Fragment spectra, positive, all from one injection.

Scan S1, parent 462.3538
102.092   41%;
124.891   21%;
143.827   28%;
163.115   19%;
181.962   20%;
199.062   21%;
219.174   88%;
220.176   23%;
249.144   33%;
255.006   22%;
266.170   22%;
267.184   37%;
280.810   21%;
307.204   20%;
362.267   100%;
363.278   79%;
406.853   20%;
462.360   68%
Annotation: Ion formula probably C28H48NO4+. A better scan would help confirm this. Much of the strong signal is not assigned to this ion. It comes off at 4.7 min.

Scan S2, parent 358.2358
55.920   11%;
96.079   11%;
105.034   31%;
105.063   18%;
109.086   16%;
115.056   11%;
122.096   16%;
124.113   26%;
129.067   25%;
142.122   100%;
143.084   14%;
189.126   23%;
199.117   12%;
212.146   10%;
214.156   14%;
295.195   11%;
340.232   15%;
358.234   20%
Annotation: Tentatively oxybutynin, CCN(CC)CC#CCOC(=O)C(O)(c1ccccc1)C1CCCCC1 (C22H31NO3, [M+H]+). It comes off at 4.4 min.
Peak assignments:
  m/z 96.079 C6H10N+
  m/z 105.034 C7H5O+
  m/z 122.096 C8H12N+
  m/z 124.113 C8H14N+
  m/z 142.122 C8H16NO+
  m/z 143.084 C11H11+
  m/z 189.126 C13H17O+ loss of C9H15NO2
  m/z 214.156 C15H20N+ loss of C7H12O3
  m/z 358.234 C22H32NO3+ precursor
Structure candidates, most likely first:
  oxybutynin, CCN(CC)CC#CCOC(=O)C(O)(c1ccccc1)C1CCCCC1 as [M+H]+ 0.58
  CN1C2CCC(OC(=O)C(O)(c3ccccc3)C3CCCCC3)C1CC2 as [M+H]+ 0.13
  C[N+]12CCC(CC1)C(OC(=O)C(O)(c1ccccc1)C1CCCCC1)C2 as [M]+ 0.07
  none of these 0.22

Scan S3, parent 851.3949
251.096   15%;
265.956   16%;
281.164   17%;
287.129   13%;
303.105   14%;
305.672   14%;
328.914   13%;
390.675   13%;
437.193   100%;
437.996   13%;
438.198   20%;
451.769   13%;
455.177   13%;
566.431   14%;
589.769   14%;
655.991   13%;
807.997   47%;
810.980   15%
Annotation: Ion formula probably C48H60NaO12+. A better scan would help confirm this. Much of the strong signal is not assigned to this ion. It comes off at 5.4 min.

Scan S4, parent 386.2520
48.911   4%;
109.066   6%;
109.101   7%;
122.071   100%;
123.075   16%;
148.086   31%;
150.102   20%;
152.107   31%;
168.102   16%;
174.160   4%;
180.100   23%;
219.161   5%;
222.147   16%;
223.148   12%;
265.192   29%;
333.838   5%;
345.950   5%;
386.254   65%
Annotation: [M+H]+ of C21H31N5O2, probably buspirone, O=C1CC2(CCCC2)CC(=O)N1CCCCN1CCN(c2ncccn2)CC1. Likely class: Diazinanes. It comes off at 3.7 min.
Peak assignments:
  m/z 109.066 C7H9O+
  m/z 109.101 C8H13+
  m/z 122.071 C6H8N3+
  m/z 148.086 C8H10N3+
  m/z 150.102 C8H12N3+
  m/z 152.107 C9H14NO+
  m/z 168.102 C9H14NO2+ (*N1C(=O)CC2(CCCC2)CC1=O)
  m/z 174.160 C8H20N3O+
  m/z 223.148 C17H19+ loss of C4H13N5O2
  m/z 386.254 C21H32N5O2+ precursor
Structure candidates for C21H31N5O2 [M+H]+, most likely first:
  buspirone, O=C1CC2(CCCC2)CC(=O)N1CCCCN1CCN(c2ncccn2)CC1 0.86
  none of these 0.14

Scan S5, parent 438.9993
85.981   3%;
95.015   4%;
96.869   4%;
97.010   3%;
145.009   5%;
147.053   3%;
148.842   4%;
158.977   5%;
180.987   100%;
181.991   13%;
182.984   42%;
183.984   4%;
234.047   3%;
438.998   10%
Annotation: Likely inorganic or metal-containing ion. It comes off at 5.0 min.

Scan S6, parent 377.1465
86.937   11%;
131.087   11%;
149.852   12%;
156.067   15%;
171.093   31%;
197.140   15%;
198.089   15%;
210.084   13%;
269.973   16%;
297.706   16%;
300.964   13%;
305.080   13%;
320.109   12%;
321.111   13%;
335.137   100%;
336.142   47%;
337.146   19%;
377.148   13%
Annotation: [M+H]+ of C22H20N2O4, probably CCc1cc2c(=O)c(-c3nc4ccccc4n3C)c(C)oc2cc1OC(C)=O. It comes off at 4.1 min.
Peak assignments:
  m/z 156.067 C7H10NO3+
  m/z 171.093 C11H11N2+
  m/z 305.080 C19H13O4+ loss of C3H8N2
  m/z 321.111 C20H17O4+ loss of C2H4N2
  m/z 335.137 C20H19N2O3+ loss of C2H2O
  m/z 377.148 C22H21N2O4+ precursor
Structure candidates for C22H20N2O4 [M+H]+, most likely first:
  CCc1cc2c(=O)c(-c3nc4ccccc4n3C)c(C)oc2cc1OC(C)=O 0.83
  none of these 0.17

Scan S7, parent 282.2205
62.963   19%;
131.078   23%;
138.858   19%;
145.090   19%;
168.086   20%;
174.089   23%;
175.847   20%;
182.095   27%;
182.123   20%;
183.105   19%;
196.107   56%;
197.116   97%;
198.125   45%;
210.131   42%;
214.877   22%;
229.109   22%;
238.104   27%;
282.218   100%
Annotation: Ion formula probably C20H28N+. A better scan would help confirm this. Much of the strong signal is not assigned to this ion. It comes off at 4.9 min.

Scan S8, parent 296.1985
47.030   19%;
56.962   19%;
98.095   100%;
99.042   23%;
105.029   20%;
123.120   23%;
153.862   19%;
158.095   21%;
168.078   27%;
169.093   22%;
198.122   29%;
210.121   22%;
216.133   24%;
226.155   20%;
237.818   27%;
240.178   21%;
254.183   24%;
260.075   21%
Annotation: Ion formula probably C20H26NO+. A better scan would help confirm this. Much of the strong signal is not assigned to this ion. It comes off at 3.8 min.

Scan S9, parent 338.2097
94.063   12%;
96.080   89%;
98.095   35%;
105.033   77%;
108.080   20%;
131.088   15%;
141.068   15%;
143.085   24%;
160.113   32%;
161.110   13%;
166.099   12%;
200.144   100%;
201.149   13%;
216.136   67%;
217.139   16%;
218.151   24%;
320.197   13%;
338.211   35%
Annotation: Tentatively lobeline, CN1C(CC(=O)c2ccccc2)CCCC1CC(O)c1ccccc1 (C22H27NO2, [M+H]+). It comes off at 4.0 min.
Peak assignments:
  m/z 94.063 C6H8N+
  m/z 96.080 C6H10N+
  m/z 98.095 C6H12N+
  m/z 105.033 C7H5O+
  m/z 108.080 C7H10N+
  m/z 141.068 C11H9+ loss of C11H19NO2
  m/z 143.085 C11H11+ loss of C11H17NO2
  m/z 160.113 C11H14N+ loss of C11H14O2
  m/z 200.144 C14H18N+ loss of C8H10O2
  m/z 216.136 C14H18NO+ loss of C8H10O
  m/z 218.151 C14H20NO+ loss of C8H8O
  m/z 320.197 C22H26NO+ loss of H2O
  m/z 338.211 C22H28NO2+ precursor
Structure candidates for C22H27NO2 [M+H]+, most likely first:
  lobeline, CN1C(CC(=O)c2ccccc2)CCCC1CC(O)c1ccccc1 0.58
  CN1C(CC(=O)c2ccccc2)CCCC1C(O)Cc1ccccc1 0.04
  CN1C(CC(=O)c2ccccc2)CCCC1C(CO)c1ccccc1 0.04
  none of these 0.34

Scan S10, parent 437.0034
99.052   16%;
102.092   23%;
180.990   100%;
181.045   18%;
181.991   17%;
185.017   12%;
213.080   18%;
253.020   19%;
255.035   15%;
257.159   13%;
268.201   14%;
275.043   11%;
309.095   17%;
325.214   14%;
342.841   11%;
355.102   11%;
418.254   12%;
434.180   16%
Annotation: Composition C20H16Cl3N2OS+; not identified further. Much of the strong signal is not assigned to this ion. It comes off at 5.0 min.

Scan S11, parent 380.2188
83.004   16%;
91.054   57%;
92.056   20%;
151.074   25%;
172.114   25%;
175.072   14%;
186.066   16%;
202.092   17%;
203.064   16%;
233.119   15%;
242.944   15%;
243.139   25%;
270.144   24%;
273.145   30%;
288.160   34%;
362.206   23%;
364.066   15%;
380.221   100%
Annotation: Tentatively donepezil, COc1cc2c(cc1OC)C(=O)C(CC1CCN(Cc3ccccc3)CC1)C2 (C24H29NO3, [M+H]+). Much of the strong signal is not assigned to this ion. It comes off at 3.8 min.

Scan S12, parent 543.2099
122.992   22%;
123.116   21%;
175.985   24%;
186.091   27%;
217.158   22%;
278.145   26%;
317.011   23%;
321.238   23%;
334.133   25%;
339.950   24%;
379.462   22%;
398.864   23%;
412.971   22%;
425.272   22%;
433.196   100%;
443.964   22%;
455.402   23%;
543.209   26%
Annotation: Ion formula probably C28H37ClNaO7+. A better scan would help confirm this. It comes off at 5.6 min.

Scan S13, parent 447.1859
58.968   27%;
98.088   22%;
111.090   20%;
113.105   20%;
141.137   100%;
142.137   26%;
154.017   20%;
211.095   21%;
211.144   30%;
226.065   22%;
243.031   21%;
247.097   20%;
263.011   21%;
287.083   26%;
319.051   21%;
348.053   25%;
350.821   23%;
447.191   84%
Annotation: Tentatively Thioproperazine, CN1CCN(CCCN2c3ccccc3Sc3ccc(S(=O)(=O)N(C)C)cc32)CC1 (C22H30N4O2S2, [M+H]+). It comes off at 4.1 min.
Peak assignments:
  m/z 111.090 C6H11N2+
  m/z 141.137 C8H17N2+
  m/z 211.144 C11H19N2O2+
  m/z 287.083 C15H15N2O2S+ loss of C7H16N2S
  m/z 447.191 C22H31N4O2S2+ precursor
Structure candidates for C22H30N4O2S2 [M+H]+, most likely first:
  Thioproperazine, CN1CCN(CCCN2c3ccccc3Sc3ccc(S(=O)(=O)N(C)C)cc32)CC1 0.58
  none of these 0.42

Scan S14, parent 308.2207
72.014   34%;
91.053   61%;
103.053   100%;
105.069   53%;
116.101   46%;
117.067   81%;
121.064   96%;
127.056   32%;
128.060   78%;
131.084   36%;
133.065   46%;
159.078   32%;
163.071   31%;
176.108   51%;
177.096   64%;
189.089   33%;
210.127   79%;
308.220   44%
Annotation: Tentatively Betaxolol, CC(C)NCC(O)COc1ccc(CCOCC2CC2)cc1 (C18H29NO3, [M+H]+). It comes off at 3.8 min.
Peak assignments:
  m/z 91.053 C7H7+
  m/z 103.053 C8H7+
  m/z 105.069 C8H9+
  m/z 121.064 C8H9O+ loss of C10H21NO2
  m/z 127.056 C10H7+ loss of C8H23NO3
  m/z 131.084 C10H11+ loss of C8H19NO3
  m/z 133.065 C9H9O+ loss of C9H21NO2
  m/z 176.108 C11H14NO+ loss of C7H16O2
  m/z 210.127 C15H16N+ loss of C3H14O3
  m/z 308.220 C18H30NO3+ precursor
Structure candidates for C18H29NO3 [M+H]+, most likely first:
  Betaxolol, CC(C)NCC(O)COc1ccc(CCOCC2CC2)cc1 0.58
  none of these 0.42

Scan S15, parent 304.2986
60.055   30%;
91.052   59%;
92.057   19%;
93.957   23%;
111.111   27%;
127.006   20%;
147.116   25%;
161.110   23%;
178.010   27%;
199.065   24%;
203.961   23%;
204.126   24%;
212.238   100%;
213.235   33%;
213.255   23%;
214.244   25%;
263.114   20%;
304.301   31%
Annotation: [M]+ of C21H38N; a weak lead is Benzododecinium, CCCCCCCCCCCC[N+](C)(C)Cc1ccccc1 or something close to it. Much of the strong signal is not assigned to this ion. It comes off at 5.4 min.

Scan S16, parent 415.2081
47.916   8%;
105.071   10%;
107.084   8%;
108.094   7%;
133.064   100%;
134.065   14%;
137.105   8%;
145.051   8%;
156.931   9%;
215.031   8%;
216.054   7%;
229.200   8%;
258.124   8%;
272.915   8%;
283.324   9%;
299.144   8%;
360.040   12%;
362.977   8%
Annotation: Ion formula probably C24H31O6+. A better scan would help confirm this. It comes off at 5.7 min.
Peak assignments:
  m/z 105.071 C8H9+
  m/z 107.084 C8H11+
  m/z 133.064 C9H9O+
  m/z 145.051 C6H9O4+
  m/z 215.031 C12H7O4+
  m/z 299.144 C22H19O+ loss of C2H12O5

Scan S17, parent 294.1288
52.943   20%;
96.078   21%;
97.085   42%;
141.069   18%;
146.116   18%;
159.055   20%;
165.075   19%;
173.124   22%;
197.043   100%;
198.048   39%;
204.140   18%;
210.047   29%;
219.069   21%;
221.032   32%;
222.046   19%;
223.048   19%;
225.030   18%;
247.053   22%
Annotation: Ion formula probably C19H20NS+. Much of the strong signal is not assigned to this ion. It comes off at 4.2 min.

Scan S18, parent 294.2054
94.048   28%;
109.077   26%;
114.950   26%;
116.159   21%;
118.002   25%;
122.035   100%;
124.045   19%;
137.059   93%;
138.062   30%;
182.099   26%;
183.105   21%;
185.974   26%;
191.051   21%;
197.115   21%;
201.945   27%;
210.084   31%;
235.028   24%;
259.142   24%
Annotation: Ion C17H28NO3+, likely [M+H]+ of C17H27NO3; structure open. Much of the strong signal is not assigned to this ion. It comes off at 5.1 min.

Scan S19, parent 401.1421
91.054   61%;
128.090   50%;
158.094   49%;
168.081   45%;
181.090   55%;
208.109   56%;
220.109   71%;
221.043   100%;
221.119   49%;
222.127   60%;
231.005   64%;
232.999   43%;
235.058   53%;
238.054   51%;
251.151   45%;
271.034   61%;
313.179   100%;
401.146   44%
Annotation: Tentatively Zuclopenthixol, OCCN1CCN(CCC=C2c3ccccc3Sc3ccc(Cl)cc32)CC1 (C22H25ClN2OS, [M+H]+). It comes off at 4.2 min.
Peak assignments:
  m/z 91.054 C7H7+
  m/z 158.094 C11H12N+
  m/z 168.081 C12H10N+
  m/z 208.109 C15H14N+ loss of C7H12ClNOS
  m/z 220.109 C16H14N+ loss of C6H12ClNOS
  m/z 221.043 C15H9S+ loss of C7H17ClN2O
  m/z 222.127 C16H16N+ loss of C6H10ClNOS
  m/z 235.058 C16H11S+ loss of C6H15ClN2O
  m/z 251.151 C17H19N2+ loss of C5H7ClOS
  m/z 271.034 C16H12ClS+ loss of C6H14N2O
  m/z 401.146 C22H26ClN2OS+ precursor
Structure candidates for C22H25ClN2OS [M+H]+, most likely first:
  Zuclopenthixol, OCCN1CCN(CCC=C2c3ccccc3Sc3ccc(Cl)cc32)CC1 0.58
  none of these 0.42

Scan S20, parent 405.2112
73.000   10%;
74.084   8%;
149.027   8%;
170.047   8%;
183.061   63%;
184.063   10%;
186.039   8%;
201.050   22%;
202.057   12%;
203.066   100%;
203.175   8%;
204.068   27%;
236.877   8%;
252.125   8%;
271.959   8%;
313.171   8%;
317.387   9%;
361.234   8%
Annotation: [M+H]+ of C26H26F2N2, probably flunarizine, Fc1ccc(C(c2ccc(F)cc2)N2CCN(CC=Cc3ccccc3)CC2)cc1. Likely class: Benzene and substituted derivatives. It comes off at 4.8 min.
Peak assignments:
  m/z 183.061 C13H8F+
  m/z 201.050 C13H7F2+
  m/z 203.066 C13H9F2+ (*C(c1ccc(F)cc1)c1ccc(F)cc1)
  m/z 313.171 C22H21N2+ loss of C4H6F2
Structure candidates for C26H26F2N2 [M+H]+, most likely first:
  flunarizine, Fc1ccc(C(c2ccc(F)cc2)N2CCN(CC=Cc3ccccc3)CC2)cc1 0.78
  none of these 0.22

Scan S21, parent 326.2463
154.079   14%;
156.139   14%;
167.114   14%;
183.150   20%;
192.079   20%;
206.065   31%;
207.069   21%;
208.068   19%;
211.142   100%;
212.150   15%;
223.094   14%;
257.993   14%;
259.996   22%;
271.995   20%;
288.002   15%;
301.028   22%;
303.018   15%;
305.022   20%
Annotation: Ion formula probably C22H32NO+. A better scan would help confirm this. Much of the strong signal is not assigned to this ion. It comes off at 4.2 min.

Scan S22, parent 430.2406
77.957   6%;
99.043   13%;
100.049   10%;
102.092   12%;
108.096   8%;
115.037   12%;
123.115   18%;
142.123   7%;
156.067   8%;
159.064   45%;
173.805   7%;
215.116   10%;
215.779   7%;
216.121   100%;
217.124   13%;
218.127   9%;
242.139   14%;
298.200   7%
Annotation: [M+H]+ of C21H35NO8, probably COC(=O)CCC(=O)OCCN1C(C)(C)CC(OC(=O)CCC(=O)OC)CC1(C)C. It comes off at 3.4 min.
Peak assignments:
  m/z 99.043 C5H7O2+
  m/z 102.092 C5H12NO+
  m/z 115.037 C5H7O3+ (*C(=O)CCC(=O)OC)
  m/z 123.115 C9H15+
  m/z 142.123 C8H16NO+
  m/z 156.067 C7H10NO3+
  m/z 159.064 C7H11O4+ (*CCOC(=O)CCC(=O)OC)
  m/z 216.121 C10H18NO4+
  m/z 242.139 C12H20NO4+ loss of C9H16O4
  m/z 298.200 C16H28NO4+ loss of C5H8O4
Structure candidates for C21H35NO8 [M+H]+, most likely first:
  COC(=O)CCC(=O)OCCN1C(C)(C)CC(OC(=O)CCC(=O)OC)CC1(C)C 0.74
  none of these 0.26

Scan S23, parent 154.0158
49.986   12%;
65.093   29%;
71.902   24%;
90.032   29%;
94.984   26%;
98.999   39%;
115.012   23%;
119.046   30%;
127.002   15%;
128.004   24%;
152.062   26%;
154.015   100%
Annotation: Ion formula probably C6H5ClN3+. A better scan would help confirm this. It comes off at 3.7 min.

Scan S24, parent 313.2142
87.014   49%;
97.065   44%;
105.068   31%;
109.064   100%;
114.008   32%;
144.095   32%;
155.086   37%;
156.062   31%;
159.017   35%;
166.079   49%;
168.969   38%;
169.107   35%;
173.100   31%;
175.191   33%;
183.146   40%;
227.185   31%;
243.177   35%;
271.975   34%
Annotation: Ion formula probably C21H29O2+. A better scan would help confirm this. Much of the strong signal is not assigned to this ion. It comes off at 5.0 min.

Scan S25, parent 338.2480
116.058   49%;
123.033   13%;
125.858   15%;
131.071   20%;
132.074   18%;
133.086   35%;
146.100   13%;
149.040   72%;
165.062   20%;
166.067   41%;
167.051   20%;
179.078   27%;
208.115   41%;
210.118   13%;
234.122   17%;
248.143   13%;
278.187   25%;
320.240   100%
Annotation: Tentatively suloctidil, CCCCCCCCNC(C)C(O)c1ccc(SC(C)C)cc1 (C20H35NOS, [M+H]+). It comes off at 5.0 min.

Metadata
Mass spectrometer: maXis
Study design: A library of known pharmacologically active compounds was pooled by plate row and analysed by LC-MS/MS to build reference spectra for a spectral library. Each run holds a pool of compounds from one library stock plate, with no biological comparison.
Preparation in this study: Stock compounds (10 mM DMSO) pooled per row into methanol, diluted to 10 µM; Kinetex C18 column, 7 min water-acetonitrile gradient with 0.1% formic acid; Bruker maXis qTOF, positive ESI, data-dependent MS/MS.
Extract: methanol
Run type: standard
Dose: 10 µM
Project: NIH Pharmacologically Active Library
